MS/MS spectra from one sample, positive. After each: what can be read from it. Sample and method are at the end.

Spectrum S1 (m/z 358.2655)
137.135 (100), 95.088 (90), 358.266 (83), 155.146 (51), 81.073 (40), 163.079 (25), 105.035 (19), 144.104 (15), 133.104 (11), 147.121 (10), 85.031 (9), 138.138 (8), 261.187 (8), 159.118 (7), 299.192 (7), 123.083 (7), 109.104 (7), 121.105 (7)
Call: Small ions: 85.031 C4H5O2+. Retention 4.7 min.

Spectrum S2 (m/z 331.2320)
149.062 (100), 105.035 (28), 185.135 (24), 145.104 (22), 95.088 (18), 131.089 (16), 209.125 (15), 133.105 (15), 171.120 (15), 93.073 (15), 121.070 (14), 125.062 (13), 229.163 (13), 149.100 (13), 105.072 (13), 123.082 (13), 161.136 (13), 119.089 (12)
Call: The ion is C21H31O3+. A better scan would help confirm this. Some main peaks are unassigned, so the spectrum may be mixed. Retention 4.4 min.

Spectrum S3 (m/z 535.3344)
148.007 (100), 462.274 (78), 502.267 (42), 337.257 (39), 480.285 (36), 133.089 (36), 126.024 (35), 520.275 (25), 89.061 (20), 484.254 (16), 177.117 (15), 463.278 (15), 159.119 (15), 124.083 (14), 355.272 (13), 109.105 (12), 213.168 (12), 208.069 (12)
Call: Losses from the precursor: C6H12O6 to 355.272. Small ions: 89.061 C4H9O2+. Commonly read as 89.061 (polyethylene glycol unit), though other structures fit. Retention 4.4 min.

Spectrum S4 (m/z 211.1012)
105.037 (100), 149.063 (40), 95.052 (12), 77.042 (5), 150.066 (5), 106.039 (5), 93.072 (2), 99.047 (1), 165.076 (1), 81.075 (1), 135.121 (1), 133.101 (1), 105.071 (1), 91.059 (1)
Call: Ranked ion formulas (unconfirmed): C8H19O4S+ (62% of fragment height). Retention 4.2 min.

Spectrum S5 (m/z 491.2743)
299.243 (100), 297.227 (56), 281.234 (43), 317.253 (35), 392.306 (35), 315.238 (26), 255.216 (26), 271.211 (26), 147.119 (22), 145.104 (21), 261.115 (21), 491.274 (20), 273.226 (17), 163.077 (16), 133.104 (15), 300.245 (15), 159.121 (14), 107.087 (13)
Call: Losses from the precursor: C6H8O6 to 315.238. Small ions: 107.087 C8H11+. Retention 4.6 min.

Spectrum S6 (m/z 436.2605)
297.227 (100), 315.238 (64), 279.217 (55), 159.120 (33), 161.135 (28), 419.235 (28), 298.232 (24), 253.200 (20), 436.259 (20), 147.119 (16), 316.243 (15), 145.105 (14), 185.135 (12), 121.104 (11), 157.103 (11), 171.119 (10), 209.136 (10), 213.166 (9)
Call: Tentative composition C20H38NO9+. A better scan would help confirm this. Retention 4.6 min.

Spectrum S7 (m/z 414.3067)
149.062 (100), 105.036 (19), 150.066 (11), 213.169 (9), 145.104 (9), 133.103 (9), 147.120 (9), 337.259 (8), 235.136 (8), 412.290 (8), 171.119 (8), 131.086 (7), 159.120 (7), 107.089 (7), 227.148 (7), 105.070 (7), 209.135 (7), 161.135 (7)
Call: The ion is C26H40NO3+. A better scan would help confirm this. Some main peaks are unassigned, so the spectrum may be mixed. Retention 4.8 min.

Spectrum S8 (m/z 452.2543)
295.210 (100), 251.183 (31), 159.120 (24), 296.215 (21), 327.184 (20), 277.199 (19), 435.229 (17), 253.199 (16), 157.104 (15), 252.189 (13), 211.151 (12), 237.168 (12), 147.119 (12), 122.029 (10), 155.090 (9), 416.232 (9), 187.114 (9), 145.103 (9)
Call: Losses from the precursor: NH3 to 435.229. Retention 4.5 min.

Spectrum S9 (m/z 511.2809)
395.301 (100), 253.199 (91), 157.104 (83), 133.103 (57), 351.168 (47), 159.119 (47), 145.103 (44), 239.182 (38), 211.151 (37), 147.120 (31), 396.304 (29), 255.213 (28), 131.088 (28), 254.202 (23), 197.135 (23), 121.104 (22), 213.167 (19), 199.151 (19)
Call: Ion C27H43O7S+, likely [M+H]+ of C27H42O7S; structure open. Likely class: Steroids and steroid derivatives. Retention 4.5 min.
Assigned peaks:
m/z 131.088 C7H15S+
m/z 145.103 C11H13+
m/z 147.120 C8H19S+
m/z 157.104 C9H17S+
m/z 253.199 C16H29S+
m/z 395.301 C24H43O2S+

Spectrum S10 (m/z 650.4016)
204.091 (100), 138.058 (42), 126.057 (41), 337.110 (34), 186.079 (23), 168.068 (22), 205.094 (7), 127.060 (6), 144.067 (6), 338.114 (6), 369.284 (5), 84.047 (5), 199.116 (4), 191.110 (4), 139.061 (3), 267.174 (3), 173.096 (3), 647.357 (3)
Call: Tentative composition C35H56NO10+. Some main peaks are unassigned, so the spectrum may be mixed. Retention 4.8 min.

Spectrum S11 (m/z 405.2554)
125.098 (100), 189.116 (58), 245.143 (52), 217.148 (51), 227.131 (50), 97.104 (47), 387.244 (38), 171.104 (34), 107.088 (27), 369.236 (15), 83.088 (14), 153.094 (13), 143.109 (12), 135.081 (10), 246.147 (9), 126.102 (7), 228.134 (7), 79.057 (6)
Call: Tentative composition C20H37O8+. Retention 4.7 min.

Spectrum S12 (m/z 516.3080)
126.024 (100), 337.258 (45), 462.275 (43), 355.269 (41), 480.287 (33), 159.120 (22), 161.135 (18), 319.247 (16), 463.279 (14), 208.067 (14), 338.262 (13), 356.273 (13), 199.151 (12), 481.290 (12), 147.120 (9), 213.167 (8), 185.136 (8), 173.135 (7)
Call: [M+H]+ of C26H45NO7S, probably taurohyocholic acid, CC(CCC(=O)NCCS(=O)(=O)O)C1CCC2C3C(O)C(O)C4CC(O)CCC4(C)C3CCC12C. Likely class: Steroids and steroid derivatives. Retention 4.2 min.
Assigned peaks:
m/z 126.024 C2H8NO3S+
m/z 147.120 C8H19S+
m/z 159.120 C9H19S+
m/z 173.135 C10H21S+
m/z 185.136 C11H21S+
m/z 208.067 C7H14NO4S+
m/z 355.269 C21H39O2S+
Ranked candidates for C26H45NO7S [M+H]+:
taurohyocholic acid, CC(CCC(=O)NCCS(=O)(=O)O)C1CCC2C3C(O)C(O)C4CC(O)CCC4(C)C3CCC12C, p=0.74
not listed, p=0.26

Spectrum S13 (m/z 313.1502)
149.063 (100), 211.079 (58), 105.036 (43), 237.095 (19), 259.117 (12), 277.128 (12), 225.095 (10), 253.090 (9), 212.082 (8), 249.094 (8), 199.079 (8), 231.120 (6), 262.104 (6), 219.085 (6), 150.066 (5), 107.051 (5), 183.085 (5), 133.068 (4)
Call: Ranked ion formulas (unconfirmed): C16H25O4S+ (93% of fragment height). Losses from the precursor: 2 H2O to 277.128, 3 H2O to 259.117. Retention 4.2 min.

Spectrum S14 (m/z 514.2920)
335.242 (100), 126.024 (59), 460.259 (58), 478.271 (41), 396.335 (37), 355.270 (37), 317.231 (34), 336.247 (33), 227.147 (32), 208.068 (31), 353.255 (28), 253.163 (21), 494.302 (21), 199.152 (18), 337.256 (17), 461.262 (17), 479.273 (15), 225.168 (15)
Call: [M+H]+ of C26H43NO7S; a weak lead is 7-oxo-taurodeoxycholate, CC(CCC(=O)NCCS(=O)(=O)O)C1CCC2C3C(=O)CC4CC(O)CCC4(C)C3CC(O)C12C or something close to it. Likely class: Steroids and steroid derivatives. Retention 4.3 min.
Assigned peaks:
m/z 126.024 C2H8NO3S+
m/z 199.152 C12H23S+
m/z 225.168 C14H25S+
m/z 227.147 C13H23OS+
m/z 355.270 C21H39O2S+
Ranked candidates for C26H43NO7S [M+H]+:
7-oxo-taurodeoxycholate, CC(CCC(=O)NCCS(=O)(=O)O)C1CCC2C3C(=O)CC4CC(O)CCC4(C)C3CC(O)C12C, p=0.25
CC(CCC(=O)NCCS(=O)(=O)O)C1CCC23C4C(CC(O)C12C)C1(C)CCC(O)CC1CC43O, p=0.07
CC(CCC(=O)NCCS(=O)(=O)O)C1CCC2C3C(=O)C(O)C4CC(O)CCC4(C)C3CCC12C (in silico), p=0.03
not listed, p=0.65

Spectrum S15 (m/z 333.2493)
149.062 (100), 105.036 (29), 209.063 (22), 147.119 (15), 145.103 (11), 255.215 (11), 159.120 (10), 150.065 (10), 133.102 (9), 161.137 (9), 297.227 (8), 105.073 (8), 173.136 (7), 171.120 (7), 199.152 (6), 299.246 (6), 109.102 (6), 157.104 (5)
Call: Ranked ion formulas (unconfirmed): C18H37O3S+ (82% of fragment height). Small ions: 109.102 C8H13+. Retention 4.6 min.

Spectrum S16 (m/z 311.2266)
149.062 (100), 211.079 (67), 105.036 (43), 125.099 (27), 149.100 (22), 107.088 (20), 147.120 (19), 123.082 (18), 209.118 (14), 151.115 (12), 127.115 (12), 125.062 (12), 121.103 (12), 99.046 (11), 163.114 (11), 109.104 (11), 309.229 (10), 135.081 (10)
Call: The ion is C18H31O4+. A better scan would help confirm this. Some main peaks are unassigned, so the spectrum may be mixed. Retention 4.4 min.

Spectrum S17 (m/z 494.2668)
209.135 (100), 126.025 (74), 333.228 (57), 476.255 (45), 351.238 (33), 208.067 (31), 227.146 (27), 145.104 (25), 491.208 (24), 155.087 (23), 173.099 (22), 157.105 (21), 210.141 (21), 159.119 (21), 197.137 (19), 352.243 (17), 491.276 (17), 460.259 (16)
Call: Ranked ion formulas (unconfirmed): C23H41N3NaO5S+ (92% of fragment height). Losses from the precursor: H2O to 476.255. Retention 4.3 min.

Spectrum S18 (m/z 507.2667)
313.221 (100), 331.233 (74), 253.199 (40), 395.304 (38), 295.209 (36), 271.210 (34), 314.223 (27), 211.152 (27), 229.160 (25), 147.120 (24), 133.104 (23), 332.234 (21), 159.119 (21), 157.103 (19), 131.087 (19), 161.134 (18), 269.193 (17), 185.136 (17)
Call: Tentative composition C27H39O9+. Retention 4.4 min.

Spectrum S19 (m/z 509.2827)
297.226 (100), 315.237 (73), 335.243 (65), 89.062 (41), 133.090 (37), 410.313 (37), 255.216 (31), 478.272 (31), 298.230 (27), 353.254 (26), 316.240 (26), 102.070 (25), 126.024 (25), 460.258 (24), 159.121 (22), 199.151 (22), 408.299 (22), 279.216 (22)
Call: Tentative composition C27H41O9+. A better scan would help confirm this. Retention 4.3 min.

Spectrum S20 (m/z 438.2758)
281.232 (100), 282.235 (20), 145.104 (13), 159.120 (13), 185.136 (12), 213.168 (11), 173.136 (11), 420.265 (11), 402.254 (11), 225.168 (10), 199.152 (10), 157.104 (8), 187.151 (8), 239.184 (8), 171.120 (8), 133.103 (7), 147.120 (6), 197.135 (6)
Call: Losses from the precursor: H2O to 420.265, 2 H2O to 402.254. Retention 4.7 min.

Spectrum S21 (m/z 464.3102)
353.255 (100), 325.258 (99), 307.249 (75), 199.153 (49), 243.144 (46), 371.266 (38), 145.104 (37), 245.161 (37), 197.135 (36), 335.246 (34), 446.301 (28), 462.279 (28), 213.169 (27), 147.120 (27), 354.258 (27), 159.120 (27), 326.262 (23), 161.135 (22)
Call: Losses from the precursor: H2O to 446.301. Retention 4.2 min.

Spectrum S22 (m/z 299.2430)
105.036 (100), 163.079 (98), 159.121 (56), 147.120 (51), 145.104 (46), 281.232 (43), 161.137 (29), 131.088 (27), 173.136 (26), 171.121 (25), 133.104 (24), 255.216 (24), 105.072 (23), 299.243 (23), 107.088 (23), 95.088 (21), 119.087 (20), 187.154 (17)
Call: Losses from the precursor: H2O to 281.232. Retention 4.7 min.

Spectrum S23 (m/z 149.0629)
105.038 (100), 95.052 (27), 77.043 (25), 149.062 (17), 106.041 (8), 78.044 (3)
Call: Ranked ion formulas (unconfirmed): C6H13O2S+ (61% of fragment height). Retention 4.6 min.

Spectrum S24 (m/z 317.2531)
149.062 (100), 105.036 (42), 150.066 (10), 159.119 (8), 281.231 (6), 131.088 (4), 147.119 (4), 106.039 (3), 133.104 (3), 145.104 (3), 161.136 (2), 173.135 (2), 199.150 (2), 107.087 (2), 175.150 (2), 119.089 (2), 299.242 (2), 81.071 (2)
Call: Ranked ion formulas (unconfirmed): C18H37O2S+ (81% of fragment height). Retention 4.2 min.

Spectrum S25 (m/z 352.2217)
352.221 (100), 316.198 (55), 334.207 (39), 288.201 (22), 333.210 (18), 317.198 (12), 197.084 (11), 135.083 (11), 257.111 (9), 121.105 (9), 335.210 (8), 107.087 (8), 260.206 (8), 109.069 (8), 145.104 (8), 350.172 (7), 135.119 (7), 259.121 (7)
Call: Losses from the precursor: 2 H2O to 316.198. Small ions: 135.119 C10H15+, 107.087 C8H11+. Retention 4.3 min.

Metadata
Species: Homo sapiens
Instrument: maXis
Preparation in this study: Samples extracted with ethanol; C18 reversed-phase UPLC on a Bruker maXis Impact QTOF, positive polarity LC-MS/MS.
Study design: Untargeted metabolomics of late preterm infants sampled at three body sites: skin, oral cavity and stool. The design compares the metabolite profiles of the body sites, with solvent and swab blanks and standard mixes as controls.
Material: feces
Clinical group: healthy late preterm infant
Method: C18 RP-UPLC maXis Impact positive mode
